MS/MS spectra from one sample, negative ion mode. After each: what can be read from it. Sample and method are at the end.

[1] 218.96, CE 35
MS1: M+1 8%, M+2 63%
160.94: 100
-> The ion is C8H5Cl2O3-. A better scan would help confirm this. It comes off at 2299 s.

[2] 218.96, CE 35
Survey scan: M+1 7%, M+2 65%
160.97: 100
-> Tentative composition C8H5Cl2O3-. It comes off at 2297 s.

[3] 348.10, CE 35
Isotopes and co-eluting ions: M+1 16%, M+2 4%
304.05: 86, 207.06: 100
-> [M-H]- of C16H19N3O4S; a weak lead is Ampicillin, CC1(C)SC2C(NC(=O)C(N)c3ccccc3)C(=O)N2C1C(=O)O or something close to it. A better scan would help confirm this. It comes off at 2291 s.
Candidates for C16H19N3O4S [M-H]-, with the chance of each: Ampicillin, CC1(C)SC2C(NC(=O)C(N)c3ccccc3)C(=O)N2C1C(=O)O (56%); CC1(C)SC2CN(NC(=O)Cc3ccccc3)C(=O)N2C1C(=O)O (6%); Penicillin T, CC1(C)SC2C(NC(=O)Cc3ccc(N)cc3)C(=O)N2C1C(=O)O (6%); cephradine, CC1=C(C(=O)O)N2C(=O)C(NC(=O)C(N)C3=CCC=CC3)C2SC1 (4%); not listed (28%)

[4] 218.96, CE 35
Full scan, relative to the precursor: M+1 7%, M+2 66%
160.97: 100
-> Tentative composition C8H5Cl2O3-. It comes off at 2292 s.

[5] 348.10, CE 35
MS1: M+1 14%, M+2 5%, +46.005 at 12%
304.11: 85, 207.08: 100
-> Tentative composition C16H18N3O4S-. A better scan would help confirm this. It comes off at 2292 s.

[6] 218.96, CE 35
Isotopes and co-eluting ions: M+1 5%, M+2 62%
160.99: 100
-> Tentative composition C8H5Cl2O3-. A better scan would help confirm this. It comes off at 2290 s.

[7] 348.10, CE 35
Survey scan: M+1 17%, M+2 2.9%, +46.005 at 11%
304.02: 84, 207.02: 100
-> Tentative composition C16H18N3O4S-. A better scan would help confirm this. It comes off at 2289 s.

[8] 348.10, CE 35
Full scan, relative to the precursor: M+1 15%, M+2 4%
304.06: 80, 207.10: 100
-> [M-H]- of C16H19N3O4S; a weak lead is Ampicillin, CC1(C)SC2C(NC(=O)C(N)c3ccccc3)C(=O)N2C1C(=O)O or something close to it. A better scan would help confirm this. It comes off at 2301 s.
Candidates for C16H19N3O4S [M-H]-, with the chance of each: Ampicillin, CC1(C)SC2C(NC(=O)C(N)c3ccccc3)C(=O)N2C1C(=O)O (68%); Penicillin T, CC1(C)SC2C(NC(=O)Cc3ccc(N)cc3)C(=O)N2C1C(=O)O (3%); not listed (29%)

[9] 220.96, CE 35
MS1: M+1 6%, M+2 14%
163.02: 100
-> Tentative composition C8H5Cl2O3-. The selected precursor is its M+2 isotope peak. It comes off at 2293 s.

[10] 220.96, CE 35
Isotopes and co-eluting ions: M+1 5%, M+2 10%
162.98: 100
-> Tentative composition C8H5Cl2O3-. The selected precursor is its M+2 isotope peak. It comes off at 2291 s.

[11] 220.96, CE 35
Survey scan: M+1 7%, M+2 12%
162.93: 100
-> The ion is C8H5Cl2O3-. The selected precursor is its M+2 isotope peak. It comes off at 2289 s.

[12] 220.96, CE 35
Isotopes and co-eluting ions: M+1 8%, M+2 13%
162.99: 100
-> Tentative composition C8H5Cl2O3-. The selected precursor is its M+2 isotope peak. It comes off at 2300 s.

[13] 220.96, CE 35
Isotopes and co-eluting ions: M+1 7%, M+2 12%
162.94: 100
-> Tentative composition C8H5Cl2O3-. The selected precursor is its M+2 isotope peak. It comes off at 2298 s.

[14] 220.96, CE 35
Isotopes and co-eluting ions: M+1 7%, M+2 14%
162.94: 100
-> The ion is C8H5Cl2O3-. The selected precursor is its M+2 isotope peak. It comes off at 2294 s.

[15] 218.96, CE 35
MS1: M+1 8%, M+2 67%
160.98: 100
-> Tentative composition C8H5Cl2O3-. It comes off at 2294 s.

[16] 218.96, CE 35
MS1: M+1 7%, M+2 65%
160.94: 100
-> The ion is C8H5Cl2O3-. A better scan would help confirm this. It comes off at 2289 s.

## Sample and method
Listed for the study as a whole: Jatropha curcas, blank sample
Mass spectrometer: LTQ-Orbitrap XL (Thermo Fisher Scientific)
Sample: tissue: fruit; dev stage: stage 1 (female flower-buds); isolate: KDRI2022_SE15_JC0001
Title: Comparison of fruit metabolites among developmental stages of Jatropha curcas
